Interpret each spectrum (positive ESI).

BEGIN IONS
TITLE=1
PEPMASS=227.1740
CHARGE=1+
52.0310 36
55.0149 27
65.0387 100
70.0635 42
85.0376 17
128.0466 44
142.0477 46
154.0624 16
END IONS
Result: Ion formula probably C12H23N2O2+. This scan alone may not settle the call. Eluted at 1.4 min.
Ranked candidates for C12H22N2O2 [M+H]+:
  1-N,2-N-bis(prop-2-enoxy)cyclohexane-1,2-diamine, C=CCONC1CCCCC1NOCC=C (0.10)
  CC(=NOCC(O)CNC(C)(C)C)C1C=C1 (in silico) (0.08)
  none of these (0.82)
Annotated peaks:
  70.0635 C4H8N+
  65.0387 C5H5+

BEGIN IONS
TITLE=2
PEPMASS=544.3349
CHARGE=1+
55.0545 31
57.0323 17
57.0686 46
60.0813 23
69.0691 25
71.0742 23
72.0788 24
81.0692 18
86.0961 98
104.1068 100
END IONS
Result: Ion C26H52NNaO7P+, likely [M+Na]+ of C26H52NO7P; structure open. Class: Glycerophospholipids. Eluted at 1.6 min.
Annotated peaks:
  104.1068 C5H14NO+
  86.0961 C5H12N+
  81.0692 C6H9+
  69.0691 C5H9+
  60.0813 C3H10N+
  57.0686 C4H9+
  57.0323 C3H5O+
  55.0545 C4H7+

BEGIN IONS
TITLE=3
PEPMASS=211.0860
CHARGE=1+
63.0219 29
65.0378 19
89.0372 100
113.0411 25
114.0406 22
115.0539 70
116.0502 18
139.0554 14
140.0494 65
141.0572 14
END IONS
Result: Ion C13H11N2O+, likely [M+H]+ of C13H10N2O; structure open. Eluted at 1.9 min.
Annotated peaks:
  140.0494 C10H6N+
  139.0554 C11H7+
  116.0502 C8H6N+
  115.0539 C9H7+
  89.0372 C7H5+
  65.0378 C5H5+
  63.0219 C5H3+

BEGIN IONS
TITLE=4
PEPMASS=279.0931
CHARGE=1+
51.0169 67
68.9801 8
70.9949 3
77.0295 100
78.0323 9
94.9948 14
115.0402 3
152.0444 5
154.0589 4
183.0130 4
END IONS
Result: Ion formula probably C18H16OP+. This scan alone may not settle the call. Much of the strong signal is not assigned to this ion. Eluted at 1.9 min.

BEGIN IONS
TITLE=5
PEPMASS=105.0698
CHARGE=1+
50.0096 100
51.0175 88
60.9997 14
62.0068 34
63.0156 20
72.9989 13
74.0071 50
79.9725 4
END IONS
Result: Composition C8H9+; not identified further. Much of the strong signal is not assigned to this ion. Eluted at 2.0 min.

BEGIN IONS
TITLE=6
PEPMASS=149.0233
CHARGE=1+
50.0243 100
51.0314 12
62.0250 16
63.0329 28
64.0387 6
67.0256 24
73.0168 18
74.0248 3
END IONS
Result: Ion formula probably C8H5O3+. This scan alone may not settle the call. Much of the strong signal is not assigned to this ion. Eluted at 2.0 min.

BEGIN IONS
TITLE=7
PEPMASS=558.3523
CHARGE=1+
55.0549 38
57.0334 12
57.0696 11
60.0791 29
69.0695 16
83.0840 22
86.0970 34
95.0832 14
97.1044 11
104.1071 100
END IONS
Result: A weak lead: LPC 19:1, C27H54NO7P, [M+Na]+. Eluted at 2.2 min.
Annotated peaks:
  104.1071 C5H14NO+
  86.0970 C5H12N+
  83.0840 C6H11+
  69.0695 C5H9+
  60.0791 C3H10N+
  57.0696 C4H9+
  57.0334 C3H5O+
  55.0549 C4H7+

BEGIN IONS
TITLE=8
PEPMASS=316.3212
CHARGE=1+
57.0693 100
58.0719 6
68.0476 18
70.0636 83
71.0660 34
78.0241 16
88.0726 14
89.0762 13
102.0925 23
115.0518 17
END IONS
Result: Tentatively 2-[2-hydroxyethyl(pentadecyl)amino]ethanol, CCCCCCCCCCCCCCCN(CCO)CCO or a related isomer (C19H41NO2, [M+H]+). This scan alone may not settle the call. Eluted at 2.3 min.
Ranked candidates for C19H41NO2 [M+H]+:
  2-[2-hydroxyethyl(pentadecyl)amino]ethanol, CCCCCCCCCCCCCCCN(CCO)CCO (0.51)
  none of these (0.49)
Annotated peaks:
  102.0925 C5H12NO+
  70.0636 C4H8N+
  57.0693 C4H9+

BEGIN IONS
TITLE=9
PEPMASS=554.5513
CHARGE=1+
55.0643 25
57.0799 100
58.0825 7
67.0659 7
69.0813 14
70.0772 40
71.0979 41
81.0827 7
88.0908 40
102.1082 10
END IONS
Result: Ion formula probably C35H72NO3+. This scan alone may not settle the call. Much of the strong signal is not assigned to this ion. Eluted at 2.5 min.

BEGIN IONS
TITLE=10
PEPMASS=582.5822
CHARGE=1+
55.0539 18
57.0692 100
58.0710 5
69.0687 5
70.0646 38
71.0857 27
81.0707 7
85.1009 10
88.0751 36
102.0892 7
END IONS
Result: Candidate ion formulas, none certain: C37H76NO3+, score 0.75. The first would be C37H75NO3 as [M+H]+. If C37H76NO3+: assigned ions: 88.0751 C4H10NO+, 85.1009 C6H13+, 81.0707 C6H9+, 71.0857 C5H11+, 70.0646 C4H8N+, 69.0687 C5H9+, 57.0692 C4H9+, 55.0539 C4H7+. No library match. Eluted at 2.8 min.

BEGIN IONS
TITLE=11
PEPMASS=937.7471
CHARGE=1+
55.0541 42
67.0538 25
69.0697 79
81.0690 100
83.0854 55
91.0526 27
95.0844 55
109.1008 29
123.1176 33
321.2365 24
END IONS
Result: Ion formula probably C57H102NaO8+. Eluted at 3.0 min.
Annotated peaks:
  321.2365 C18H34NaO3+
  123.1176 C9H15+
  109.1008 C8H13+
  83.0854 C6H11+
  81.0690 C6H9+
  69.0697 C5H9+
  67.0538 C5H7+
  55.0541 C4H7+

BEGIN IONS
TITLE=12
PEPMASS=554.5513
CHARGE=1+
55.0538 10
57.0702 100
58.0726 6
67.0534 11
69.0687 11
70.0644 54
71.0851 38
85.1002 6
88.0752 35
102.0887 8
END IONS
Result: Ion formula probably C35H72NO3+. Eluted at 3.0 min.
Annotated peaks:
  85.1002 C6H13+
  71.0851 C5H11+
  69.0687 C5H9+
  67.0534 C5H7+
  57.0702 C4H9+
  55.0538 C4H7+

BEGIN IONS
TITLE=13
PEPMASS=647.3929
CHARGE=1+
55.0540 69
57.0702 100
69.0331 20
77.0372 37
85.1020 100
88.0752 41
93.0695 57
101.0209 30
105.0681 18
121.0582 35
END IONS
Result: Small ions: 88.0752 C4H10NO+, 85.1020 C6H13+, 57.0702 C4H9+, 55.0540 C4H7+. No formula scored well. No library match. Eluted at 3.1 min.

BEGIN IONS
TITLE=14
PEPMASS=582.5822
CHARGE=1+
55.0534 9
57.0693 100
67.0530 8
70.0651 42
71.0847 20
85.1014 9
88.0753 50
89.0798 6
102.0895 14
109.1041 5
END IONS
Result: Candidate ion formulas, none certain: C37H76NO3+, score 0.75. The first would be C37H75NO3 as [M+H]+. If C37H76NO3+: fragment formulas: 102.0895 C5H12NO+, 88.0753 C4H10NO+, 85.1014 C6H13+, 71.0847 C5H11+, 70.0651 C4H8N+, 67.0530 C5H7+, 57.0693 C4H9+, 55.0534 C4H7+. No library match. Eluted at 3.3 min.

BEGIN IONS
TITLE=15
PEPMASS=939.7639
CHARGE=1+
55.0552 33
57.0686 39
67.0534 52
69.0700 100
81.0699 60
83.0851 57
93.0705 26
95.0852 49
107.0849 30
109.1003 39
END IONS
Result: Ion C57H104NaO8+, likely [M+Na]+ of C57H104O8; structure open. Eluted at 3.4 min.
Annotated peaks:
  109.1003 C8H13+
  107.0849 C8H11+
  95.0852 C7H11+
  93.0705 C7H9+
  83.0851 C6H11+
  81.0699 C6H9+
  69.0700 C5H9+
  67.0534 C5H7+
  57.0686 C4H9+
  55.0552 C4H7+

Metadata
Source: Antarctic bacteria
Acquired on: Agilent QTOF
Medium: IMA
Data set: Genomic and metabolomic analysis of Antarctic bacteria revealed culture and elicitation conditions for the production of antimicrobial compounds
Tags: Metabolome, Antarctic, Bacteria
Accession: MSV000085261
